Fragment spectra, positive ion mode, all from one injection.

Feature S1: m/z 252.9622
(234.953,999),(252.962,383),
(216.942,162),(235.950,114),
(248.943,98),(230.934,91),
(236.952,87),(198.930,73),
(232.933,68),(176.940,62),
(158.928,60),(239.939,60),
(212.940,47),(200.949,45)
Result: Reads as inorganic or metal-containing ion. Estimated probability 0.80. RT 3.3 min.

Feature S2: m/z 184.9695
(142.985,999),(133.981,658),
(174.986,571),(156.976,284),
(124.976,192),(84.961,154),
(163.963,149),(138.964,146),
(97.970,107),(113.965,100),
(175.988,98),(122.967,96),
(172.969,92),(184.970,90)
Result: Reads as inorganic or metal-containing ion. Estimated probability 0.80. RT 2.8 min.

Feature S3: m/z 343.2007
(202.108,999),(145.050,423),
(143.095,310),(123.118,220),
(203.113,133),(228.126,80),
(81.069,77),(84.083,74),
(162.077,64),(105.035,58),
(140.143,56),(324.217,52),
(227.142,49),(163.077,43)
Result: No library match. No confident formula. RT 2.9 min.

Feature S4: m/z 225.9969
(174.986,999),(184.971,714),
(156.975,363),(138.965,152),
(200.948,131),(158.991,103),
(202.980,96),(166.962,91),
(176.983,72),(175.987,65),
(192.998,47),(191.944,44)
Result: Reads as inorganic or metal-containing ion. Estimated probability 0.80. RT 3.3 min.

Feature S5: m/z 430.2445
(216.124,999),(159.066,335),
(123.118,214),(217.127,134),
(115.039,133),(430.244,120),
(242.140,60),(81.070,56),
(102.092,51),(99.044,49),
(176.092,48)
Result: [M+H]+ of C21H35NO8, probably COC(=O)CCC(=O)OCCN1C(C)(C)CC(OC(=O)CCC(=O)OC)CC1(C)C. Class: Carboxylic acids and derivatives. Estimated probability 0.78. RT 3.4 min.
Candidates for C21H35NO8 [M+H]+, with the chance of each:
  COC(=O)CCC(=O)OCCN1C(C)(C)CC(OC(=O)CCC(=O)OC)CC1(C)C (78%)
  something else (22%)
Peak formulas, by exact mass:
  m/z 81.070 C6H9+
  m/z 99.044 C5H7O2+
  m/z 102.092 C5H12NO+
  m/z 115.039 C5H7O3+
  m/z 123.118 C9H15+
  m/z 159.066 C7H11O4+
  m/z 176.092 C7H14NO4+
  m/z 216.124 C10H18NO4+
  m/z 242.140 C12H20NO4+
  m/z 430.244 C21H36NO8+ (precursor)

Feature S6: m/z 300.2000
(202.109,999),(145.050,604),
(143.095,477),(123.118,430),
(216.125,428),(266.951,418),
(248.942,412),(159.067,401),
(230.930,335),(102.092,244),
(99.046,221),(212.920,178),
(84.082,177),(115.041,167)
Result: Ion formula probably C12H30NO7+. The call may need more than this one scan. Estimated probability 0.59. RT 2.8 min.
Peak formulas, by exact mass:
  m/z 99.046 C5H7O2+
  m/z 115.041 C5H7O3+
  m/z 123.118 C9H15+
  m/z 145.050 C6H9O4+
  m/z 159.067 C7H11O4+
  m/z 202.109 C9H16NO4+
  m/z 216.125 C10H18NO4+

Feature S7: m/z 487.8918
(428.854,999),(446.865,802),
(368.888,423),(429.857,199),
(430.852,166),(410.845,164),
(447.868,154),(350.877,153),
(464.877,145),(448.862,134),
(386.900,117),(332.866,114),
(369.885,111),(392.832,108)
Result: Reads as inorganic or metal-containing ion. Estimated probability 0.80. RT 2.7 min.

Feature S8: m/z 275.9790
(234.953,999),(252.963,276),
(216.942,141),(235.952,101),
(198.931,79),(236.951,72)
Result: Reads as inorganic or metal-containing ion. Estimated probability 0.80. RT 3.4 min.

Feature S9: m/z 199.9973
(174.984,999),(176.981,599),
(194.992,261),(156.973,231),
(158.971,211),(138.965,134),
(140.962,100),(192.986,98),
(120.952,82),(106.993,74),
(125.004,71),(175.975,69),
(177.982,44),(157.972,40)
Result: Reads as inorganic or metal-containing ion. Estimated probability 0.80. RT 3.6 min.

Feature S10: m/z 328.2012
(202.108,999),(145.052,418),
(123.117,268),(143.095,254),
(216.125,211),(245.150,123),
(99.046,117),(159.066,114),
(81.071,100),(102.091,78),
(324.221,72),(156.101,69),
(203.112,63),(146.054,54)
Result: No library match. No confident formula. RT 3.2 min.

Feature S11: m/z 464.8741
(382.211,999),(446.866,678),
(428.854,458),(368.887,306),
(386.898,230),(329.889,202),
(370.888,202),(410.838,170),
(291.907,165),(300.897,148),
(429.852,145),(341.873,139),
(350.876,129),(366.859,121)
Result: Reads as inorganic or metal-containing ion. Estimated probability 0.80. RT 3.3 min.

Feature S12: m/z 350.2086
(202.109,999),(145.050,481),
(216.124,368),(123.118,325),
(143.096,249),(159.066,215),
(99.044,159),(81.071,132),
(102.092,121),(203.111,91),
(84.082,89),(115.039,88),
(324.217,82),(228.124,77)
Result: C18H28N3O4+; most likely C18H27N3O4 as [M+H]+. No structure assigned. This scan alone may not settle the call. Estimated probability 0.71. RT 3.2 min.
Candidates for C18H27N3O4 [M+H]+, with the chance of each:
  Leu-Ala-Phe, CC(C)CC(N)C(=O)NC(C)C(=O)NC(Cc1ccccc1)C(=O)O (6%)
  Phe-Ala-Ile, CCC(C)C(NC(=O)C(C)NC(=O)C(N)Cc1ccccc1)C(=O)O (6%)
  Phe-Ile-Ala, CCC(C)C(NC(=O)C(N)Cc1ccccc1)C(=O)NC(C)C(=O)O (4%)
  Ala-Phe-Leu, CC(C)CC(NC(=O)C(Cc1ccccc1)NC(=O)C(C)N)C(=O)O (4%)
  Phe-Leu-Ala, CC(C)CC(NC(=O)C(N)Cc1ccccc1)C(=O)NC(C)C(=O)O (4%)
  something else (76%)
Peak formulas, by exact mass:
  m/z 81.071 C6H9+
  m/z 84.082 C5H10N+
  m/z 102.092 C5H12NO+
  m/z 115.039 C5H7O3+
  m/z 123.118 C9H15+
  m/z 145.050 C6H9O4+
  m/z 159.066 C7H11O4+
  m/z 202.109 C9H16NO4+
  m/z 216.124 C10H18NO4+
  m/z 228.124 C11H18NO4+

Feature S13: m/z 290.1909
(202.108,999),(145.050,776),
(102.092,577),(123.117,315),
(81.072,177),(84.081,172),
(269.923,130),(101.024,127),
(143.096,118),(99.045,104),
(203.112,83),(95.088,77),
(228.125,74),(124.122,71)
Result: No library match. No confident formula. RT 2.9 min.

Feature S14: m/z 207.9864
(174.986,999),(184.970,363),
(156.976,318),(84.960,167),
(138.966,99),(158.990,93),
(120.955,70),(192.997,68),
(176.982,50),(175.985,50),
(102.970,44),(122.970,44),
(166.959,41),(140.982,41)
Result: Reads as inorganic or metal-containing ion. Estimated probability 0.80. RT 3.3 min.

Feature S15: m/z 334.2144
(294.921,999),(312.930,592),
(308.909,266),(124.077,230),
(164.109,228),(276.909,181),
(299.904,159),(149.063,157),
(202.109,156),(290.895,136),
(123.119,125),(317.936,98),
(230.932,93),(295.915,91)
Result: Ion formula probably C18H28N3O3+. This scan alone may not settle the call. Much of the strong signal is not assigned to this ion. RT 3.0 min.

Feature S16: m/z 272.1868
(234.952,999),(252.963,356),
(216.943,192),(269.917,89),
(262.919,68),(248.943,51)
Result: Reads as inorganic or metal-containing ion. Estimated probability 0.80. RT 3.5 min.

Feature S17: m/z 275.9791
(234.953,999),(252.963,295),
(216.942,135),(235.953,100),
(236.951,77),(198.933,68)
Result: Reads as inorganic or metal-containing ion. Estimated probability 0.80. RT 2.8 min.

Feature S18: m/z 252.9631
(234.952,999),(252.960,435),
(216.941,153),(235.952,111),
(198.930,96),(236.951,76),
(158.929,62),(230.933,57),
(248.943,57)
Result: Reads as inorganic or metal-containing ion. Estimated probability 0.80. RT 2.7 min.

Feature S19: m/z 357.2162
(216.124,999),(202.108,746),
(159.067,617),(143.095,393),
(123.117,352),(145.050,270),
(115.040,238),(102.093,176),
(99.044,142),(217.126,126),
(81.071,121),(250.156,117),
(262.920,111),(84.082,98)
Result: Probably not a sample metabolite as such: magnesium adduct ion, MgC17H34N2O2Cl+. Estimated probability 0.51. RT 3.4 min.

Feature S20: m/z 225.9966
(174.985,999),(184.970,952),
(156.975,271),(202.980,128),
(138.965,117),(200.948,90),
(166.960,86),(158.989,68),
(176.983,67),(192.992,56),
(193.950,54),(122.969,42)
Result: Reads as inorganic or metal-containing ion. Estimated probability 0.80. RT 2.9 min.

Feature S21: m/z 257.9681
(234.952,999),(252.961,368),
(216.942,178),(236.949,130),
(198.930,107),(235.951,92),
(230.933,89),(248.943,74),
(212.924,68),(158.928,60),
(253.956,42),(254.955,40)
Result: Reads as inorganic or metal-containing ion. Estimated probability 0.80. RT 3.2 min.

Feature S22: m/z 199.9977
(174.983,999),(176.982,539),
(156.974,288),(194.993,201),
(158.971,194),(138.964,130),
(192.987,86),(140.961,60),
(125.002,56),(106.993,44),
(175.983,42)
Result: Reads as inorganic or metal-containing ion. Estimated probability 0.80. RT 3.0 min.

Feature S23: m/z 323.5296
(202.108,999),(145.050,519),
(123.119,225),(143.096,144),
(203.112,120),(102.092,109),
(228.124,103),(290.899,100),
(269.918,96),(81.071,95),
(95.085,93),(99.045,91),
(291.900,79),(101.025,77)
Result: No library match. No confident formula. RT 3.1 min.

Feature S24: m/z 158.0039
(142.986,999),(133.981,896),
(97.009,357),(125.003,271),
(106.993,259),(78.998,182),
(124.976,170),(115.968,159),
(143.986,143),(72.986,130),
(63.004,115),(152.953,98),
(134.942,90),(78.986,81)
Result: Reads as inorganic or metal-containing ion. Estimated probability 0.80. RT 2.9 min.

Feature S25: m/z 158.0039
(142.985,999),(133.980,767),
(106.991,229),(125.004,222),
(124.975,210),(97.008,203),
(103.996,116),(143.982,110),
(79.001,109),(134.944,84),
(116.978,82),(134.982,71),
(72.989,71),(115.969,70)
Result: Reads as inorganic or metal-containing ion. Estimated probability 0.80. RT 3.5 min.

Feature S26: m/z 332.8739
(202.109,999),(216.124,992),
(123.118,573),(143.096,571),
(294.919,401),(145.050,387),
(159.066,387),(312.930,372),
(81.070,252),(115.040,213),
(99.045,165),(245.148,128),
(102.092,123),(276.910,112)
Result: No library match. No confident formula. RT 3.5 min.

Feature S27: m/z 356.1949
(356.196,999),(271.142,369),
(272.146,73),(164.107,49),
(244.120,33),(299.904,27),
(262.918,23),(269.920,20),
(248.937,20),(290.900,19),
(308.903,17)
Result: C18H27N3NaO3+; most likely C18H27N3O3 as [M+Na]+. No structure assigned. This ion alone may not settle the call. Estimated probability 0.85. RT 3.0 min.
Peak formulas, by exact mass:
  m/z 164.107 C10H14NO+
  m/z 271.142 C14H20N2NaO2+
  m/z 356.196 C18H27N3NaO3+ (precursor)

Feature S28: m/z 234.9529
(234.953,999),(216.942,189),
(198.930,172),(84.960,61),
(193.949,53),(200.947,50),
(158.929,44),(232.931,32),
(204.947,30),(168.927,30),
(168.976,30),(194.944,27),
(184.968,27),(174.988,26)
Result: Reads as inorganic or metal-containing ion. Estimated probability 0.80. RT 3.2 min.

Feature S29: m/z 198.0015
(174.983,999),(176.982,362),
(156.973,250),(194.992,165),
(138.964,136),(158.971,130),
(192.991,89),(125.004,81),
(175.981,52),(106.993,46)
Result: Reads as inorganic or metal-containing ion. Estimated probability 0.80. RT 3.0 min.

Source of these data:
Organism or sample type: Mus musculus
MS platform: impact
Preparation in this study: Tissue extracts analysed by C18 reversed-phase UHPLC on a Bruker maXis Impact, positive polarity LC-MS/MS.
Treatment: Trichomonas colonization
Material: vagina
Method: C18 RP-UHPLC positive maXis Impact
